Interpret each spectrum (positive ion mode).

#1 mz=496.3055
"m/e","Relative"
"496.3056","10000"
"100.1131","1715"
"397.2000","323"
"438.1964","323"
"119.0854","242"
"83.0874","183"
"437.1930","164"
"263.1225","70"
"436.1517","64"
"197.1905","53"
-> Formula candidates: C30H42NO5+ 0.25. Small ions: 119.0854 C9H11+, 100.1131 C6H14N+. Elutes at 50 s.

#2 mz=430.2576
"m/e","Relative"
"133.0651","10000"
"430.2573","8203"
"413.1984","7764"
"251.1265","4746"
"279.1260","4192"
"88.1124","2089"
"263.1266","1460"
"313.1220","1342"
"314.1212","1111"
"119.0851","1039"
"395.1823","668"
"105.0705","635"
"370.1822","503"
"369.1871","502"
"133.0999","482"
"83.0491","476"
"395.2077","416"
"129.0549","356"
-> Small ions: 105.0705 C8H9+, 88.1124 C5H14N+. Elutes at 51 s.

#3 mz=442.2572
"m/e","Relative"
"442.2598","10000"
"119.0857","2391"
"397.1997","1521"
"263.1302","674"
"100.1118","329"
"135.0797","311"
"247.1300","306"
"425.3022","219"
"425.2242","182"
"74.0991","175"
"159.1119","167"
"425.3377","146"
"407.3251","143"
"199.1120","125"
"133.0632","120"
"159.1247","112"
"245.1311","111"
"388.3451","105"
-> Ion formula probably C26H36NO5+. (p = 0.56). Elutes at 52 s.
Peak assignments: 100.1118 C6H14N+ | 119.0857 C9H11+ | 135.0797 C9H11O+ | 199.1120 C14H15O+ | 263.1302 C15H19O4+ (loss of C11H17NO) | 397.1997 C24H29O5+ (loss of C2H7N) | 442.2598 C26H36NO5+ (precursor)

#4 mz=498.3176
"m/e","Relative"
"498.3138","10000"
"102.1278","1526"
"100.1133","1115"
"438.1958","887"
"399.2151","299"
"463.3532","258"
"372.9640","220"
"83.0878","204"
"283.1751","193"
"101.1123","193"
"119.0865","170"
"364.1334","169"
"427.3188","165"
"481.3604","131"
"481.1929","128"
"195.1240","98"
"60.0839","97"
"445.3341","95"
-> Small ions: 119.0865 C9H11+, 102.1278 C6H16N+, 100.1133 C6H14N+. Elutes at 52 s.

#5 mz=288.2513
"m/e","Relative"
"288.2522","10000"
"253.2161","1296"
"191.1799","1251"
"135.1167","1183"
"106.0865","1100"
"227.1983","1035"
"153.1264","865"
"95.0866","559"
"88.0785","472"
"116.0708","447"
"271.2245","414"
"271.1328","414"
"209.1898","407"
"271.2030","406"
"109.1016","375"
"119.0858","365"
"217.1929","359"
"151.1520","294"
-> Tentatively Lauryl diethanolamide, CCCCCCCCCCCC(=O)N(CCO)CCO or a related isomer (C16H33NO3, [M+H]+). Class: Fatty Acyls. (p = 0.62). Elutes at 54 s.
Peak assignments: 95.0866 C7H11+ (loss of C9H23NO3) | 106.0865 C4H12NO2+ (loss of C12H22O) | 109.1016 C8H13+ (loss of C8H21NO3) | 116.0708 C5H10NO2+ (loss of C11H24O) | 119.0858 C9H11+ (loss of C7H23NO3) | 135.1167 C10H15+ (loss of C6H19NO3) | 191.1799 C14H23+ (loss of C2H11NO3) | 209.1898 C14H25O+ (loss of C2H9NO2) | 253.2161 C16H29O2+ (loss of H2O + NH3) | 288.2522 C16H34NO3+ (precursor)
Structure candidates for C16H33NO3 [M+H]+, most likely first: Lauryl diethanolamide, CCCCCCCCCCCC(=O)N(CCO)CCO (62%) | something else (38%)

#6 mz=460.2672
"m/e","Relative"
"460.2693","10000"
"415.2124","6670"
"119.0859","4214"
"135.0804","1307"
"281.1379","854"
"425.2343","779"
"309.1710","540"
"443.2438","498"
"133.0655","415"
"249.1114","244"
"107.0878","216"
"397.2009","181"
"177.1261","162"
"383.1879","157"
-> Ion formula probably C26H38NO6+. (p = 0.59). Elutes at 55 s.
Peak assignments: 119.0859 C9H11+ | 133.0655 C9H9O+ | 135.0804 C9H11O+ | 281.1379 C15H21O5+ (loss of C11H17NO) | 309.1710 C17H25O5+ (loss of C9H13NO) | 415.2124 C24H31O6+ (loss of C2H7N) | 425.2343 C26H33O5+ (loss of H2O + NH3) | 443.2438 C26H35O6+ (loss of NH3) | 460.2693 C26H38NO6+ (precursor)

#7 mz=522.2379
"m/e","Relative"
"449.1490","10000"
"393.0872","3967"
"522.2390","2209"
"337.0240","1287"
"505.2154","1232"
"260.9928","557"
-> Neutral losses: NH3 to 505.2154. Elutes at 55 s.

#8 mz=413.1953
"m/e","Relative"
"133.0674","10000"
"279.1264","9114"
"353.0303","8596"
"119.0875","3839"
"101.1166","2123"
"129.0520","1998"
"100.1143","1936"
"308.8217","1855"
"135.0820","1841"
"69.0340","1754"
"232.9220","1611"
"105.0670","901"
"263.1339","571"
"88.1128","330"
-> Ion formula probably C24H29O6+. A better scan would help confirm this. Elutes at 56 s.

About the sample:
Organism or sample type: Rattus norvegicus
Method: RP LC-QTOF
Material: plasma
Dataset: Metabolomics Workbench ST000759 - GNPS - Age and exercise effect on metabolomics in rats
